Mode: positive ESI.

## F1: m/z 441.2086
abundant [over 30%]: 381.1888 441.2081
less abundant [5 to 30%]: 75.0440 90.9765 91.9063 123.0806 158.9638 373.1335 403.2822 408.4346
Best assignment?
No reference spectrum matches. No formula scored well. Losses from the precursor: C2H4O2 to 381.1888. Fragments with one fitting formula: 123.0806 C8H11O+, 75.0440 C3H7O2+. Retention 4.7 min.

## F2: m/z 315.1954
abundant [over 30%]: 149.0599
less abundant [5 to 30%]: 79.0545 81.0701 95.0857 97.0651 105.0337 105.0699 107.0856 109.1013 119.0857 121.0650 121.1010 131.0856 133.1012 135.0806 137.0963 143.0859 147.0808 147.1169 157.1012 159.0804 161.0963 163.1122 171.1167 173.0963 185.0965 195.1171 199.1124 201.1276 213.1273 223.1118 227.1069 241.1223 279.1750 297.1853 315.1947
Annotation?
[M+H]+ of C20H26O3; best candidate, uncertain: 4-Oxoretinoic acid, CC(C=CC1=C(C)C(=O)CCC1(C)C)=CC=CC(C)=CC(=O)O. Class: Prenol lipids. Retention 4.7 min.
Ranked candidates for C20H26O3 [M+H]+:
- 4-Oxoretinoic acid, CC(C=CC1=C(C)C(=O)CCC1(C)C)=CC=CC(C)=CC(=O)O (54%)
- DACP analog of retinoic acid, CC(=O)C1=C(C=CC(C)=CC=CC(C)=CC(=O)O)C(C)(C)CC1 (3%)
- none of these (43%)
Assigned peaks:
- 315.1947 C20H27O3+ precursor
- 297.1853 C20H25O2+
- 279.1750 C20H23O+
- 241.1223 C16H17O2+
- 227.1069 C15H15O2+
- 213.1273 C15H17O+
- 201.1276 C14H17O+
- 199.1124 C14H15O+
- 195.1171 C15H15+
- 185.0965 C13H13O+
- 173.0963 C12H13O+
- 171.1167 C13H15+
- 163.1122 C11H15O+
- 161.0963 C11H13O+
- 159.0804 C11H11O+
- 157.1012 C12H13+
- 149.0599 C9H9O2+
- 147.1169 C11H15+
- 147.0808 C10H11O+
- 143.0859 C11H11+
- 137.0963 C9H13O+
- 135.0806 C9H11O+
- 133.1012 C10H13+
- 131.0856 C10H11+
- 121.1010 C9H13+
- 121.0650 C8H9O+
- 119.0857 C9H11+
- 109.1013 C8H13+
- 107.0856 C8H11+
- 105.0699 C8H9+
- 105.0337 C7H5O+
- 97.0651 C6H9O+
- 95.0857 C7H11+
- 81.0701 C6H9+
- 79.0545 C6H7+

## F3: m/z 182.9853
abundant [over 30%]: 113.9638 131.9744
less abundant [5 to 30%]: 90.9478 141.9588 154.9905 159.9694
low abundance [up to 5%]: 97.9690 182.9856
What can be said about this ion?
Likely inorganic or metal-containing ion. Retention 4.7 min.

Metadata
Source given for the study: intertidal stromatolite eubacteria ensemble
MS platform: Q Exactive
Preparation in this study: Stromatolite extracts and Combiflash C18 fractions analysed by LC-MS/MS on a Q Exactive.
Setting: intertidal pool
Dataset: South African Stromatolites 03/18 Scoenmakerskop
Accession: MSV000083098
